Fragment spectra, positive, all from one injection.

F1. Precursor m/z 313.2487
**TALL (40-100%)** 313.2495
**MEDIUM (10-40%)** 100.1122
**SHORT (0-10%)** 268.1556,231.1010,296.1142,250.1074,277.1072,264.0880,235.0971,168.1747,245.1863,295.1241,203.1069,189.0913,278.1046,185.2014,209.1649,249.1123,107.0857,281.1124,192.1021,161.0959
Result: Best ion formula, uncertain: C17H33N2O3+. A better scan would help confirm this. Observed at 226 s.

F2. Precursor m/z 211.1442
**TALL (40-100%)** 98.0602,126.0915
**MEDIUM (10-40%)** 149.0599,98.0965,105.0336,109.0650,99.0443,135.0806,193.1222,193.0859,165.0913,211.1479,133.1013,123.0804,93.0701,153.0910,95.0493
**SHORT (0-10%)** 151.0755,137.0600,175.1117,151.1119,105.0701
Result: Likely formula C11H18N2O2 ([M+H]+, ion C11H19N2O2+). Observed at 240 s.
Annotated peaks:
m/z 93.0701 C7H9+
m/z 95.0493 C6H7O+
m/z 98.0602 C5H8NO+
m/z 98.0965 C6H12N+
m/z 99.0443 C5H7O2+
m/z 105.0336 C7H5O+
m/z 105.0701 C8H9+
m/z 109.0650 C7H9O+
m/z 123.0804 C8H11O+ loss of C3H8N2O
m/z 126.0915 C7H12NO+ loss of C4H7NO
m/z 133.1013 C10H13+ loss of CH6N2O2
m/z 135.0806 C9H11O+ loss of C2H8N2O
m/z 137.0600 C8H9O2+ loss of C3H10N2
m/z 151.0755 C9H11O2+ loss of C2H8N2
m/z 151.1119 C10H15O+ loss of CH4N2O
m/z 153.0910 C9H13O2+ loss of C2H6N2
m/z 165.0913 C10H13O2+ loss of CH6N2

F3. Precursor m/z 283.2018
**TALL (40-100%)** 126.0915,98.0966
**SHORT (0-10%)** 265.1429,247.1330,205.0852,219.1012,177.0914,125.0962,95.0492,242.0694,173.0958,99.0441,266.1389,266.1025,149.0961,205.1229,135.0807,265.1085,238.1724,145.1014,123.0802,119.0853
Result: Likely formula C15H26N2O3 ([M+H]+, ion C15H27N2O3+). Observed at 243 s.
Annotated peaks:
m/z 98.0966 C6H12N+
m/z 125.0962 C8H13O+
m/z 126.0915 C7H12NO+

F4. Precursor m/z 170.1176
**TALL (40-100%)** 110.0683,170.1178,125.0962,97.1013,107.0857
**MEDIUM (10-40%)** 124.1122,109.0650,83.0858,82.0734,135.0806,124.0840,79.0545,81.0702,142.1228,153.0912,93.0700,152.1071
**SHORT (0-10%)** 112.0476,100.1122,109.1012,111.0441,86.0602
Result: The ion is C9H16NO2+. Observed at 254 s.
Annotated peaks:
m/z 79.0545 C6H7+ loss of C3H9NO2
m/z 81.0702 C6H9+ loss of C3H7NO2
m/z 83.0858 C6H11+ loss of C3H5NO2
m/z 86.0602 C4H8NO+ loss of C5H8O
m/z 93.0700 C7H9+ loss of C2H7NO2
m/z 97.1013 C7H13+ loss of C2H3NO2
m/z 100.1122 C6H14N+ loss of C3H2O2
m/z 107.0857 C8H11+ loss of CH5NO2
m/z 109.0650 C7H9O+ loss of C2H7NO
m/z 109.1012 C8H13+ loss of CH3NO2
m/z 111.0441 C6H7O2+ loss of C3H9N
m/z 124.1122 C8H14N+ loss of CH2O2
m/z 125.0962 C8H13O+ loss of CH3NO
m/z 135.0806 C9H11O+ loss of H2O + NH3
m/z 142.1228 C8H16NO+ loss of CO
m/z 152.1071 C9H14NO+ loss of H2O
m/z 153.0912 C9H13O2+ loss of NH3
m/z 170.1178 C9H16NO2+ (precursor)

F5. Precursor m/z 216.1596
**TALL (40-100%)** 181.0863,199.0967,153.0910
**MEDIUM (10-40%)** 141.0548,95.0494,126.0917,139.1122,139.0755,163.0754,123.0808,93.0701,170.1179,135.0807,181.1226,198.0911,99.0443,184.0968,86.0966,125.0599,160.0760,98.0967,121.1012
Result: Best ion formula, uncertain: C11H22NO3+. Observed at 261 s.
Annotated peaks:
m/z 93.0701 C7H9+
m/z 95.0494 C6H7O+
m/z 99.0443 C5H7O2+
m/z 121.1012 C9H13+ loss of C2H9NO3
m/z 123.0808 C8H11O+ loss of C3H11NO2
m/z 135.0807 C9H11O+ loss of C2H11NO2
m/z 139.0755 C8H11O2+ loss of C3H11NO
m/z 139.1122 C9H15O+ loss of C2H7NO2
m/z 153.0910 C9H13O2+ loss of C2H9NO
m/z 170.1179 C9H16NO2+ loss of C2H6O
m/z 181.1226 C11H17O2+ loss of H2O + NH3

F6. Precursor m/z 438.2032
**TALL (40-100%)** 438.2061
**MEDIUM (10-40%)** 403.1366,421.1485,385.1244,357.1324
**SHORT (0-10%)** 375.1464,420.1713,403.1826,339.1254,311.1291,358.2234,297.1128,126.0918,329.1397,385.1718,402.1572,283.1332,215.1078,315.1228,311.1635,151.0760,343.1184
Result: By mass alone: 151.0760 C9H11O2+, 126.0918 C7H12NO+. Observed at 271 s.

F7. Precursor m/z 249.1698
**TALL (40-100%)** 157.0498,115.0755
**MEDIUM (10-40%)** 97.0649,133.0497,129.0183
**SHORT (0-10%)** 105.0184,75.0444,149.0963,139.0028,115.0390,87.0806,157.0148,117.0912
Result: Likely formula C12H24O5 ([M+H]+, ion C12H25O5+). Observed at 277 s.
Annotated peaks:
m/z 75.0444 C3H7O2+
m/z 97.0649 C6H9O+
m/z 105.0184 C3H5O4+
m/z 115.0755 C6H11O2+
m/z 133.0497 C5H9O4+
m/z 149.0963 C10H13O+

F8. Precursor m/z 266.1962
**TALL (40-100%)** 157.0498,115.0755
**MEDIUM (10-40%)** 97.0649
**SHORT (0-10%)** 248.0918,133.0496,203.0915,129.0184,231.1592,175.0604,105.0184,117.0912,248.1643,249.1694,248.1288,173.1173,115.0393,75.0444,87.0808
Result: Likely formula C12H24O5 ([M+NH4]+, ion C12H28NO5+). Observed at 277 s.
Annotated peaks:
m/z 97.0649 C6H9O+
m/z 115.0755 C6H11O2+
m/z 133.0496 C5H9O4+
m/z 231.1592 C12H23O4+ loss of H2O + NH3

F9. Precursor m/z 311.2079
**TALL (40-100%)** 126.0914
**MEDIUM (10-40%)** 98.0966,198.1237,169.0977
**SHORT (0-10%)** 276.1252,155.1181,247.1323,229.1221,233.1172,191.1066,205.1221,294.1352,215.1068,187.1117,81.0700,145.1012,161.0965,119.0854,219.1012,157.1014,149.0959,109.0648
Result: Best ion formula, uncertain: C15H27N4O3+. Observed at 300 s.
Annotated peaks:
m/z 98.0966 C6H12N+
m/z 126.0914 C7H12NO+
m/z 155.1181 C8H15N2O+
m/z 169.0977 C8H13N2O2+
m/z 198.1237 C9H16N3O2+

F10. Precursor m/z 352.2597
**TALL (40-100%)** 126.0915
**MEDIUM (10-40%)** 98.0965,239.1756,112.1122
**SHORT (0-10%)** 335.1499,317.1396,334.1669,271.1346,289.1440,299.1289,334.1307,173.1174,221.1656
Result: Best ion formula, uncertain: C19H34N3O3+. Observed at 311 s.
Annotated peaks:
m/z 98.0965 C6H12N+
m/z 112.1122 C7H14N+
m/z 126.0915 C7H12NO+
m/z 239.1756 C13H23N2O2+

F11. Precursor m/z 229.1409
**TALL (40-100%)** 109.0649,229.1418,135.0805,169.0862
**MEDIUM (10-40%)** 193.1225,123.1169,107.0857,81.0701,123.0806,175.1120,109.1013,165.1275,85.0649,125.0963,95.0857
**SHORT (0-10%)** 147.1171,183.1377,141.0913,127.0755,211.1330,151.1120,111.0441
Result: [M+Na]+ of C10H22O4; a weak lead is Triethylene glycol monobutyl ether, CCCCOCCOCCOCCO or something close to it. This ion alone may not settle the call. Observed at 326 s.
Annotated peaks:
m/z 81.0701 C6H9+
m/z 85.0649 C5H9O+
m/z 95.0857 C7H11+
m/z 107.0857 C8H11+
m/z 109.0649 C7H9O+
m/z 109.1013 C8H13+
m/z 123.0806 C8H11O+
m/z 123.1169 C9H15+
m/z 125.0963 C8H13O+
m/z 127.0755 C7H11O2+
m/z 141.0913 C8H13O2+ loss of C2H9NaO2
m/z 151.1120 C10H15O+ loss of H7NaO3
m/z 229.1418 C10H22NaO4+ (precursor)

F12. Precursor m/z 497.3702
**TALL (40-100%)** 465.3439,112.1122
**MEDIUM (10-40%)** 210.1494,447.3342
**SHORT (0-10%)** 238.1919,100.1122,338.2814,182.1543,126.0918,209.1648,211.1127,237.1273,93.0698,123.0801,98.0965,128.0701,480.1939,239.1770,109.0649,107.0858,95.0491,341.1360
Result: Best ion formula, uncertain: C26H49N4O5+. Observed at 332 s.
Annotated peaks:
m/z 100.1122 C6H14N+
m/z 112.1122 C7H14N+
m/z 126.0918 C7H12NO+
m/z 182.1543 C11H20NO+
m/z 209.1648 C12H21N2O+
m/z 210.1494 C12H20NO2+
m/z 238.1919 C13H24N3O+
m/z 338.2814 C19H36N3O2+
m/z 447.3342 C25H43N4O3+ loss of CH6O2
m/z 465.3439 C25H45N4O4+ loss of CH4O

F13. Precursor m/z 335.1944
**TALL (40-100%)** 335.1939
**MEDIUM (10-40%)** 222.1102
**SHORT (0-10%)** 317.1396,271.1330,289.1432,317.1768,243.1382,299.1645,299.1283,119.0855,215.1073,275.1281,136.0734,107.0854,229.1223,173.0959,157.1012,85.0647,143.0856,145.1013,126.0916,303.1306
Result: Best ion formula, uncertain: C16H28N2NaO4+. Observed at 356 s.
Annotated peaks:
m/z 85.0647 C5H9O+
m/z 107.0854 C8H11+
m/z 119.0855 C9H11+
m/z 126.0916 C7H12NO+
m/z 136.0734 C6H11NNaO+
m/z 143.0856 C11H11+
m/z 145.1013 C11H13+
m/z 157.1012 C12H13+
m/z 173.0959 C12H13O+
m/z 215.1073 C14H15O2+
m/z 222.1102 C10H17NNaO3+
m/z 229.1223 C15H17O2+
m/z 243.1382 C16H19O2+ loss of H9N2NaO2
m/z 335.1939 C16H28N2NaO4+ (precursor)

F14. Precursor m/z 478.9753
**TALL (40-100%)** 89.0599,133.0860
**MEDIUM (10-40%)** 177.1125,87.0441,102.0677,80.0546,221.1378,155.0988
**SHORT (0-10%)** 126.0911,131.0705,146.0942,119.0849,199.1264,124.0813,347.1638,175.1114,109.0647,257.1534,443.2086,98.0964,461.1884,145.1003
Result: By mass alone: 133.0860 C6H13O3+, 131.0705 C6H11O3+, 126.0911 C7H12NO+, 89.0599 C4H9O2+, 87.0441 C4H7O2+. Often a marker: 133.0860 (polyethylene glycol unit), 89.0599 (polyethylene glycol unit); isomers are possible. Observed at 371 s.

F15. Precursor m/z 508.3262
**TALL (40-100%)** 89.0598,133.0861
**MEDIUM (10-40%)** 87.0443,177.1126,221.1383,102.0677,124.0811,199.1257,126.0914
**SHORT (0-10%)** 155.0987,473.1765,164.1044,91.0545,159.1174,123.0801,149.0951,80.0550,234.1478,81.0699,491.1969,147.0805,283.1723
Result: Best ion formula, uncertain: C28H46NO7+. A better scan would help confirm this. Observed at 376 s.
Annotated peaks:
m/z 81.0699 C6H9+
m/z 87.0443 C4H7O2+
m/z 91.0545 C7H7+
m/z 123.0801 C8H11O+
m/z 126.0914 C7H12NO+
m/z 147.0805 C10H11O+
m/z 159.1174 C12H15+

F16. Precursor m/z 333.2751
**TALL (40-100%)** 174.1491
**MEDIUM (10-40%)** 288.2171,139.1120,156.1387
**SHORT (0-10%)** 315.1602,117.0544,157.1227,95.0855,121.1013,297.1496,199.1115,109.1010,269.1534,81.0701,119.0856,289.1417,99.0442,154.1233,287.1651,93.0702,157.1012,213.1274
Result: Mass differences fit C2H7N to 288.2171. Formula candidates: C17H37N2O4+, score 0.53. Under C17H37N2O4+: main product ions: 288.2171 C15H30NO4+, 174.1491 C9H20NO2+, 157.1227 C9H17O2+, 156.1387 C9H18NO+, 139.1120 C9H15O+, 121.1013 C9H13+, 117.0544 C5H9O3+, 109.1010 C8H13+, 95.0855 C7H11+. Observed at 385 s.

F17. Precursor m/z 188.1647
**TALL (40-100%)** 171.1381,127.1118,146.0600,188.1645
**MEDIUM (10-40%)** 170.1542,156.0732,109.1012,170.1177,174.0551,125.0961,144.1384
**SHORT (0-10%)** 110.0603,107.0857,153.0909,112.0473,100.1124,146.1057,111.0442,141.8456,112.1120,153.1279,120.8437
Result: [M+H]+ of C10H21NO2; best candidate, uncertain: NAE 8:0, CCCCCCCC(=O)NCCO. Observed at 397 s.
Annotated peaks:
m/z 100.1124 C6H14N+ loss of C4H8O2
m/z 107.0857 C8H11+ loss of C2H11NO2
m/z 109.1012 C8H13+ loss of C2H9NO2
m/z 125.0961 C8H13O+ loss of C2H9NO
m/z 127.1118 C8H15O+ loss of C2H7NO
m/z 144.1384 C8H18NO+ loss of C2H4O
m/z 170.1542 C10H20NO+ loss of H2O
m/z 171.1381 C10H19O2+ loss of NH3
m/z 188.1645 C10H22NO2+ (precursor)
Structure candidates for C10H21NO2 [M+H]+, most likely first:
NAE 8:0, CCCCCCCC(=O)NCCO (0.52)
2-aminoethyl octanoate, CCCCCCCC(=O)OCCN (in silico) (0.03)
other (0.45)

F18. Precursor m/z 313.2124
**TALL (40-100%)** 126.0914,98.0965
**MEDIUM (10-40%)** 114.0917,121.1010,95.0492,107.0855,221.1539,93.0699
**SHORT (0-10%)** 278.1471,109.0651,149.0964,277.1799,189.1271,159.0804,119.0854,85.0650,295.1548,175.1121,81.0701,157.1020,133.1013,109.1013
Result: Likely formula C16H28N2O4 ([M+H]+, ion C16H29N2O4+). Observed at 399 s.
Annotated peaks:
m/z 81.0701 C6H9+
m/z 85.0650 C5H9O+
m/z 93.0699 C7H9+
m/z 95.0492 C6H7O+
m/z 98.0965 C6H12N+
m/z 107.0855 C8H11+
m/z 109.0651 C7H9O+
m/z 109.1013 C8H13+
m/z 114.0917 C6H12NO+
m/z 119.0854 C9H11+
m/z 121.1010 C9H13+
m/z 126.0914 C7H12NO+
m/z 133.1013 C10H13+
m/z 149.0964 C10H13O+
m/z 157.1020 C12H13+
m/z 159.0804 C11H11O+
m/z 189.1271 C13H17O+
m/z 221.1539 C14H21O2+ loss of C2H8N2O2

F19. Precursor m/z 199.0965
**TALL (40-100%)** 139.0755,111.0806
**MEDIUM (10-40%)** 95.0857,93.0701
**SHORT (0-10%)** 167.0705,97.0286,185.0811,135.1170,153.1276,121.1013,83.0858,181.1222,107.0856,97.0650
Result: Likely formula C10H14O4 ([M+H]+, ion C10H15O4+). Observed at 403 s.
Annotated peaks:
m/z 93.0701 C7H9+
m/z 95.0857 C7H11+
m/z 97.0286 C5H5O2+
m/z 111.0806 C7H11O+ loss of C3H4O3
m/z 139.0755 C8H11O2+ loss of C2H4O2
m/z 167.0705 C9H11O3+ loss of CH4O

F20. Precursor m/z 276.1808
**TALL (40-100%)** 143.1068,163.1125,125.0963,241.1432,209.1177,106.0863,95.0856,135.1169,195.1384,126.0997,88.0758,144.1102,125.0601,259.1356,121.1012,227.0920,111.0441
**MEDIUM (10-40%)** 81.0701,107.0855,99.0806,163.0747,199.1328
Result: Best ion formula, uncertain: C13H26NO5+. Observed at 410 s.
Annotated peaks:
m/z 81.0701 C6H9+
m/z 88.0758 C4H10NO+
m/z 95.0856 C7H11+
m/z 99.0806 C6H11O+
m/z 106.0863 C4H12NO2+
m/z 107.0855 C8H11+
m/z 111.0441 C6H7O2+
m/z 121.1012 C9H13+
m/z 125.0601 C7H9O2+
m/z 125.0963 C8H13O+
m/z 135.1169 C10H15+
m/z 143.1068 C8H15O2+
m/z 163.0747 C10H11O2+
m/z 163.1125 C11H15O+
m/z 195.1384 C12H19O2+ loss of CH7NO3
m/z 199.1328 C11H19O3+ loss of C2H7NO2
m/z 209.1177 C12H17O3+ loss of CH9NO2
m/z 241.1432 C13H21O4+ loss of H2O + NH3

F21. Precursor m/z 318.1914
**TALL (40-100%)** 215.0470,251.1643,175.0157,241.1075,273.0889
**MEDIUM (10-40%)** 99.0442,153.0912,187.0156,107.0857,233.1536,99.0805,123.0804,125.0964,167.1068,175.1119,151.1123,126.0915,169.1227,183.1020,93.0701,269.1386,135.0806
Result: Best ion formula, uncertain: C15H28NO6+. This ion alone may not settle the call. Observed at 415 s.

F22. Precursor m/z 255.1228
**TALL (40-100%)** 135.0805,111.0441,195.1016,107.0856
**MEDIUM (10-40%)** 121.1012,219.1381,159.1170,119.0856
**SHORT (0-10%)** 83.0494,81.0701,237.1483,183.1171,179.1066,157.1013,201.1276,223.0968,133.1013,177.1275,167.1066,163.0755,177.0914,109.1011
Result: Likely formula C13H18O5 ([M+H]+, ion C13H19O5+). Observed at 429 s.
Annotated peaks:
m/z 81.0701 C6H9+
m/z 83.0494 C5H7O+
m/z 107.0856 C8H11+
m/z 109.1011 C8H13+
m/z 111.0441 C6H7O2+
m/z 119.0856 C9H11+
m/z 121.1012 C9H13+
m/z 133.1013 C10H13+
m/z 135.0805 C9H11O+
m/z 157.1013 C12H13+ loss of CH6O5
m/z 159.1170 C12H15+ loss of CH4O5
m/z 163.0755 C10H11O2+ loss of C3H8O3
m/z 167.1066 C10H15O2+ loss of C3H4O3
m/z 177.0914 C11H13O2+ loss of C2H6O3
m/z 177.1275 C12H17O+ loss of CH2O4
m/z 179.1066 C11H15O2+ loss of C2H4O3
m/z 195.1016 C11H15O3+ loss of C2H4O2
m/z 223.0968 C12H15O4+ loss of CH4O

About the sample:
Source given for the study: environmental samples
MS platform: Q Exactive
Sample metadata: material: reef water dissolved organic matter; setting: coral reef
Study: Moorea2021 Diel PearlJam Recharge
Keywords: Coral reefs, DOM
